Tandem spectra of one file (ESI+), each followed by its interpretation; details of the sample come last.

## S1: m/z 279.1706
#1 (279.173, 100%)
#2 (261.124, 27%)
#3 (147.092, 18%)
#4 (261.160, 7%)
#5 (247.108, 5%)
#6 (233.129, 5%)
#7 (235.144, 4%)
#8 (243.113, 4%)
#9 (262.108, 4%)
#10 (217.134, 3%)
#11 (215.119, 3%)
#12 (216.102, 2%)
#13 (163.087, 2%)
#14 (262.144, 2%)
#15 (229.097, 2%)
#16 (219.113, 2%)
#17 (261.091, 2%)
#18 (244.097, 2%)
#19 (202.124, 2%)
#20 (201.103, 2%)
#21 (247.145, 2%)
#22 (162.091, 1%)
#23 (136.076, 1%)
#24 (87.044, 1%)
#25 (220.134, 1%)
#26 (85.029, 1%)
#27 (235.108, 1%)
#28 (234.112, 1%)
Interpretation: Losses from the precursor: H2O to 261.160, C2H6O to 233.129. Small ions: 147.092 C9H11N2+, 136.076 C8H10NO+, 87.044 C4H7O2+. tR 0.7 min.

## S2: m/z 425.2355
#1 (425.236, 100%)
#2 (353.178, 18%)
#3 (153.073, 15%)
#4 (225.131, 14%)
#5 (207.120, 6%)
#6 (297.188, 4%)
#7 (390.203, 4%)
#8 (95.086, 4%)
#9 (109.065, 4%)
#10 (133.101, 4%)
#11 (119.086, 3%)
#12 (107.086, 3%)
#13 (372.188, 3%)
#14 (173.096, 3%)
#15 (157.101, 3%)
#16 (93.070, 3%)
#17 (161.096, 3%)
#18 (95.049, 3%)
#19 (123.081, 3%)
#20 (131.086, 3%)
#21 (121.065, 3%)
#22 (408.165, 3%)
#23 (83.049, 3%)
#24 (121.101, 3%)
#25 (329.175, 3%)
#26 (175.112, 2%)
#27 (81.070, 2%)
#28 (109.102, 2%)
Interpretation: Tentative composition C22H34NO7+. What was isolated is the M+1 isotope of that ion. Estimated probability 0.59. tR 7.5 min.

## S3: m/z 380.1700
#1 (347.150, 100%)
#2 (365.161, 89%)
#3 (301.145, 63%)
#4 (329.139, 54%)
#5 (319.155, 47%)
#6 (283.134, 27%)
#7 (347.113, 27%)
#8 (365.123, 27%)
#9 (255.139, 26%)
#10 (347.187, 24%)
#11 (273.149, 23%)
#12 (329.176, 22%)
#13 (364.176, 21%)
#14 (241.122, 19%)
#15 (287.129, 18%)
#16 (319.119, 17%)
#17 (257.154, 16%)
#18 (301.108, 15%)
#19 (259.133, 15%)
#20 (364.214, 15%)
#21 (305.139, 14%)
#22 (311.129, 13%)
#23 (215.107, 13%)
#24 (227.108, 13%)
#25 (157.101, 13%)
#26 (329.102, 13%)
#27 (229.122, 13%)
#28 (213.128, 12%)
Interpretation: Tentative composition C19H26NO7+. Another ion of the same compound would help confirm this. tR 5.4 min.

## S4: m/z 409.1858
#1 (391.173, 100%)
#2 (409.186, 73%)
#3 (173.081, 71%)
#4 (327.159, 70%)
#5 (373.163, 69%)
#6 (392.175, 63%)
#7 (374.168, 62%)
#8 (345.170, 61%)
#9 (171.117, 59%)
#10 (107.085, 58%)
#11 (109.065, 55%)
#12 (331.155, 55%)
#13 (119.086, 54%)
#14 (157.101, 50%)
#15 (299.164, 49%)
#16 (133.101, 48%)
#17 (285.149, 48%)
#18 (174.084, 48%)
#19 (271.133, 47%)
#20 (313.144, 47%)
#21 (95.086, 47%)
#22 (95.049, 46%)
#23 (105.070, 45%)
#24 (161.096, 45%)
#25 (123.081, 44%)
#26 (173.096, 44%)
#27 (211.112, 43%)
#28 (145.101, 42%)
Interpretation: Ion C21H29O8+, likely [M+H]+ of C21H28O8; structure open. Estimated probability 0.95. tR 6.6 min.
Annotated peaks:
  409.186 precursor
  345.170 C20H25O5+ loss of CH2O2 + H2O
  331.155 C19H23O5+ loss of C2H6O3
  327.159 C20H23O4+ loss of CH6O4
  313.144 C19H21O4+ loss of C2H8O4
  299.164 C19H23O3+
  285.149 C18H21O3+
  271.133 C17H19O3+
  211.112 C15H15O+
  173.096 C12H13O+
  173.081 C8H13O4+
  171.117 C13H15+
  161.096 C11H13O+
  157.101 C12H13+
  145.101 C11H13+
  133.101 C10H13+
  123.081 C8H11O+
  119.086 C9H11+
  109.065 C7H9O+
  107.085 C8H11+
  105.070 C8H9+
  95.086 C7H11+
  95.049 C6H7O+

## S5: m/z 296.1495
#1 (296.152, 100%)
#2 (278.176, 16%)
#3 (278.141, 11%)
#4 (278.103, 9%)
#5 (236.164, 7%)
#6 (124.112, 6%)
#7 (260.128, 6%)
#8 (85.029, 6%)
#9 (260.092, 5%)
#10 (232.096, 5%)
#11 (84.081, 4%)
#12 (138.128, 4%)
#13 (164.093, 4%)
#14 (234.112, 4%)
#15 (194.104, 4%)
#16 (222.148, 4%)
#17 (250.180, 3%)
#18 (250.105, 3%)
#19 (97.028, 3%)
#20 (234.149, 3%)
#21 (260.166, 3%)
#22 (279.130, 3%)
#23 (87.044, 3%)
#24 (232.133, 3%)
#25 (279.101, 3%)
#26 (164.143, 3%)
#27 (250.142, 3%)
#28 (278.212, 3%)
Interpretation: Tentative composition C15H22NO5+. tR 0.7 min.

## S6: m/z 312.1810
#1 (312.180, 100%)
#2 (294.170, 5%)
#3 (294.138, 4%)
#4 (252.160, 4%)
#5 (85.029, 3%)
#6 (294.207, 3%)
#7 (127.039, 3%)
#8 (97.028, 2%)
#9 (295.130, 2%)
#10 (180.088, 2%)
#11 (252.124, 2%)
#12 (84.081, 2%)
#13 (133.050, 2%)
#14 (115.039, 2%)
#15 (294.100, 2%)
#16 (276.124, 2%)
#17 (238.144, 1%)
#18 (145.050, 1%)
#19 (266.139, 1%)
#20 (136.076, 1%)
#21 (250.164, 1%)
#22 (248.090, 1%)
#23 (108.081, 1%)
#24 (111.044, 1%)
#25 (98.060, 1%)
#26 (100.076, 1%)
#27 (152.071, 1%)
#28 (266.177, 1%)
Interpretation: Tentative composition C16H26NO5+. Estimated probability 0.81. tR 0.7 min.
Annotated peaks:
  312.180 precursor
  294.170 C16H24NO4+ loss of H2O
  266.139 C14H20NO4+ loss of C2H6O
  252.160 C14H22NO3+ loss of C2H4O2
  252.124 C13H18NO4+ loss of C3H8O
  238.144 C13H20NO3+ loss of C3H6O2
  152.071 C8H10NO2+
  145.050 C6H9O4+
  136.076 C8H10NO+
  133.050 C5H9O4+
  127.039 C6H7O3+
  115.039 C5H7O3+
  111.044 C6H7O2+
  108.081 C7H10N+
  100.076 C5H10NO+
  98.060 C5H8NO+
  97.028 C5H5O2+
  85.029 C4H5O2+
  84.081 C5H10N+

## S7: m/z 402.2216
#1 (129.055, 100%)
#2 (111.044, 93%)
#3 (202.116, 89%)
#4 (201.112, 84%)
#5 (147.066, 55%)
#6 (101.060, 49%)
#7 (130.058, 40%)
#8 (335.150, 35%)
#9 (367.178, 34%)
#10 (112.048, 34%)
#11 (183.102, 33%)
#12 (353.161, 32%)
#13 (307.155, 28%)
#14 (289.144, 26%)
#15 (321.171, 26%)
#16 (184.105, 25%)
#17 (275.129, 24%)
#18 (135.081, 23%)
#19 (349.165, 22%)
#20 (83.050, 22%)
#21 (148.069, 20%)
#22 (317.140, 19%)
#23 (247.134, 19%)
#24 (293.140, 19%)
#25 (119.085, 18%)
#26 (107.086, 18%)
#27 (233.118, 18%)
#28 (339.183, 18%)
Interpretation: [M+H]+ of C20H32O8; best candidate, uncertain: (AA-BD)2 cylic, O=C1CCCCC(=O)OCCCCOC(=O)CCCCC(=O)OCCCCO1. What was isolated is the M+1 isotope of that ion. Estimated probability 0.65. tR 7.5 min.

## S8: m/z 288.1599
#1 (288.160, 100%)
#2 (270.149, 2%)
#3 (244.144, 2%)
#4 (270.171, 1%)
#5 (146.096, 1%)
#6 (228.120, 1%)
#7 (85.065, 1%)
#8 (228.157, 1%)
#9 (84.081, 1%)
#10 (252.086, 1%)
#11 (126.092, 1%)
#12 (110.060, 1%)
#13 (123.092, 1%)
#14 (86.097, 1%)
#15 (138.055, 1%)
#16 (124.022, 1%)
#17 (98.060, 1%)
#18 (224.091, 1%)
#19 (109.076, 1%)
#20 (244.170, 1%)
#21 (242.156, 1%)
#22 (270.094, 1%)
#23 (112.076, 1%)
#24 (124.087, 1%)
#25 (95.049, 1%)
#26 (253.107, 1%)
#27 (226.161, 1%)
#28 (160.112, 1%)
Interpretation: Ion C17H22NO3+, likely [M+H]+ of C17H21NO3; structure open. Estimated probability 0.70. tR 0.7 min.
Annotated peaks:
  288.160 precursor
  270.149 C17H20NO2+ loss of H2O
  244.170 C16H22NO+ loss of CO2
  160.112 C11H14N+
  146.096 C10H12N+
  138.055 C7H8NO2+
  126.092 C7H12NO+
  112.076 C6H10NO+
  110.060 C6H8NO+
  98.060 C5H8NO+
  95.049 C6H7O+
  86.097 C5H12N+
  85.065 C5H9O+
  84.081 C5H10N+

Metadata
Source given for the study: environmental samples
Acquired on: Q Exactive
Study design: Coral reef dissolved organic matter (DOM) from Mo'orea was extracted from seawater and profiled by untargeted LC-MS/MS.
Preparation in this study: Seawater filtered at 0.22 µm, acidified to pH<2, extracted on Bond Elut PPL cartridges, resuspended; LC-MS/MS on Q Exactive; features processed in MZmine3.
Method: Q Exactive LC-MS/MS, PPL extract
Setting: coral reef, Mo'orea
Material: seawater DOM (PPL extract)
Title: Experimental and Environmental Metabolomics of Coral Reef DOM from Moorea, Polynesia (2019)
